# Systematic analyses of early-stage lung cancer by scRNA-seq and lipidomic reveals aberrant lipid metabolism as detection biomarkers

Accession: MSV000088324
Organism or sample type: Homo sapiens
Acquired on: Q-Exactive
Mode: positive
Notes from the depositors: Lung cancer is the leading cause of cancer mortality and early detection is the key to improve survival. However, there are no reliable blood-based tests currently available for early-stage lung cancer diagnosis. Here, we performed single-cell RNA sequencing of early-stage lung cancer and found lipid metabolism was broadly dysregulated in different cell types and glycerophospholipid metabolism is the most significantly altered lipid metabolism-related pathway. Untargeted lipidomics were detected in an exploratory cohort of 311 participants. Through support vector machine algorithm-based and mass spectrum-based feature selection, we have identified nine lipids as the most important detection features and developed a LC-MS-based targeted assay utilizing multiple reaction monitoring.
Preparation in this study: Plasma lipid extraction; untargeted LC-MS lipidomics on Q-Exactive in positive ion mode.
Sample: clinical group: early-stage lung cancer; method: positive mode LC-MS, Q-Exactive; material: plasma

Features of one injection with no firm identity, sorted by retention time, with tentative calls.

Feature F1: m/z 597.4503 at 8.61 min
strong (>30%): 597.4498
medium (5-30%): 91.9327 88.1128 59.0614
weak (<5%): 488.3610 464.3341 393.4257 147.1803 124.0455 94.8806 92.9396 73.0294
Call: Best ion formula, uncertain: C36H62NaO5+. This ion alone may not settle the call.

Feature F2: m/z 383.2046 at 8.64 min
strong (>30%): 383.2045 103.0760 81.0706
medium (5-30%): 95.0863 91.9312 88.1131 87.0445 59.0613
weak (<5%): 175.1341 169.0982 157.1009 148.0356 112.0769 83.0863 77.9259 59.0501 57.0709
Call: Likely Tributyl citrate, CCCCOC(=O)CC(O)(CC(=O)OCCCC)C(=O)OCCCC (C18H32O7, [M+Na]+). Class: Carboxylic acids and derivatives. This ion alone may not settle the call. Confidence 0.74.
Fragment ions: 57.0709 C4H9+ (*CCCC); 59.0501 C3H7O+; 81.0706 C6H9+; 83.0863 C6H11+; 87.0445 C4H7O2+; 95.0863 C7H11+; 103.0760 C5H11O2+ (*C(=O)OCCCC); 157.1009 C12H13+; 175.1341 C9H19O3+; 383.2045 precursor

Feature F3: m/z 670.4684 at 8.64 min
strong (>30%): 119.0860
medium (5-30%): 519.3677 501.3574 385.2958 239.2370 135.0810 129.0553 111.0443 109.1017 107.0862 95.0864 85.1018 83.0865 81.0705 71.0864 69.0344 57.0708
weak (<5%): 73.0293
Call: C40H64NO7+; most likely C40H60O7 as [M+NH4]+. No structure assigned. Confidence 0.81.
Fragment ions: 57.0708 C4H9+; 69.0344 C4H5O+; 71.0864 C5H11+; 73.0293 C3H5O2+; 81.0705 C6H9+; 83.0865 C6H11+; 85.1018 C6H13+; 95.0864 C7H11+; 107.0862 C8H11+; 109.1017 C8H13+; 111.0443 C6H7O2+; 119.0860 C9H11+; 129.0553 C6H9O3+; 135.0810 C9H11O+; 239.2370 C16H31O+; 385.2958 C22H41O5+; 501.3574 C31H49O5+; 519.3677 C31H51O6+

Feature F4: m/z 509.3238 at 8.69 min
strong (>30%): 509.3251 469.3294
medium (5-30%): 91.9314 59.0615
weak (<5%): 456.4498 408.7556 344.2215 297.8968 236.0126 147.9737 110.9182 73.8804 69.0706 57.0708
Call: Best ion formula, uncertain: C27H50KO6+.
Fragment ions: 57.0708 C4H9+; 69.0706 C5H9+; 509.3251 precursor

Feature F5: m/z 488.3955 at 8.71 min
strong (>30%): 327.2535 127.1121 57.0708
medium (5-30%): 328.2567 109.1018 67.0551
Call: Best ion formula, uncertain: C27H54NO6+.
Fragment ions: 57.0708 C4H9+; 67.0551 C5H7+; 109.1018 C8H13+; 127.1121 C8H15O+; 327.2535 C19H35O4+

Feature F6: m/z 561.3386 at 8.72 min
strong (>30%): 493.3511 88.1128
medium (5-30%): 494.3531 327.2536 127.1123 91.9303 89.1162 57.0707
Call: Fragments with one fitting formula: 88.1128 C5H14N+, 57.0707 C4H9+. Formula candidates: C27H49N2O10+, score 0.10. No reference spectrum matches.

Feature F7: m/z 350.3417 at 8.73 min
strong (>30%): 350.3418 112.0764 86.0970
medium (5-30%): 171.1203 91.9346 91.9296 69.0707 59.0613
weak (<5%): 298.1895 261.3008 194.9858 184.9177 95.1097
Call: C23H44NO+; most likely C23H43NO as [M+H]+. No structure assigned. Class: Piperidines. Confidence 0.83.
Fragment ions: 69.0707 C5H9+; 86.0970 C5H12N+; 112.0764 C6H10NO+; 350.3418 precursor

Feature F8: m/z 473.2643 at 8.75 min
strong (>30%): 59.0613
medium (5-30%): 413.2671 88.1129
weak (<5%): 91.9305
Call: Fragments with one fitting formula: 88.1129 C5H14N+, 59.0613 C2H7N2+. Formula candidates: C26H37N2O6+, score 0.16. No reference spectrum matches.
